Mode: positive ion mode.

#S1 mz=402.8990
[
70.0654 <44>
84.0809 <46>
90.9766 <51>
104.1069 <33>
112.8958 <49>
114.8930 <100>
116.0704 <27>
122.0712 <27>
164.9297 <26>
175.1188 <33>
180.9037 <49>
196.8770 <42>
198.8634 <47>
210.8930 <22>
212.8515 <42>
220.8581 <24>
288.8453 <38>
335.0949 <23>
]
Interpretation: Likely inorganic or metal-containing ion. Elutes at 16 s.

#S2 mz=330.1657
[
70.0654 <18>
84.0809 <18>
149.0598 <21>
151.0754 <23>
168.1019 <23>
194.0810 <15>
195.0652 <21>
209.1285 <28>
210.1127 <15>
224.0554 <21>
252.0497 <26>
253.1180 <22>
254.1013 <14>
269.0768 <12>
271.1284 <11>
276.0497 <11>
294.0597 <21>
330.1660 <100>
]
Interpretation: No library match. No confident formula. Low-mass fragments fit 84.0809 C5H10N+, 70.0654 C4H8N+. Often a marker: 84.0809 (lysine or pipecolate immonium), 70.0654 (proline immonium); isomers are possible. Elutes at 25 s.

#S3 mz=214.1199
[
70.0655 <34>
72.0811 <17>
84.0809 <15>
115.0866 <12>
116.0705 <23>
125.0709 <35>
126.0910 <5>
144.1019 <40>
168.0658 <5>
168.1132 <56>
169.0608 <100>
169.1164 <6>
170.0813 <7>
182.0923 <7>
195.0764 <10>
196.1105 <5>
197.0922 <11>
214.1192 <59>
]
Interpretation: Tentative composition C9H16N3O3+. Elutes at 29 s.
Assigned peaks: 70.0655 C4H8N+; 72.0811 C4H10N+; 84.0809 C5H10N+; 115.0866 C5H11N2O+ (C4H5NO2 lost); 116.0705 C5H10NO2+ (C4H6N2O lost); 125.0709 C6H9N2O+ (C3H7NO2 lost); 126.0910 C7H12NO+ (C2H4N2O2 lost); 144.1019 C7H14NO2+ (C2H2N2O lost); 168.0658 C8H10NO3+ (CH6N2 lost); 168.1132 C8H14N3O+ (CH2O2 lost); 169.0608 C7H9N2O3+ (C2H7N lost); 170.0813 C8H12NO3+ (CH4N2 lost); 182.0923 C8H12N3O2+ (CH4O lost); 197.0922 C9H13N2O3+ (NH3 lost); 214.1192 C9H16N3O3+ precursor

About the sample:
Species: Mus musculus
MS platform: Q Exactive
Study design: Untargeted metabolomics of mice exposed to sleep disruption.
Preparation in this study: C18 reversed-phase UHPLC with Thermo Q Exactive, positive polarity LC-MS/MS.
Sample: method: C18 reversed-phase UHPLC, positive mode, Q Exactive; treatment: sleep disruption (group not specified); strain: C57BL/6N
Project: ONR MouseStudy
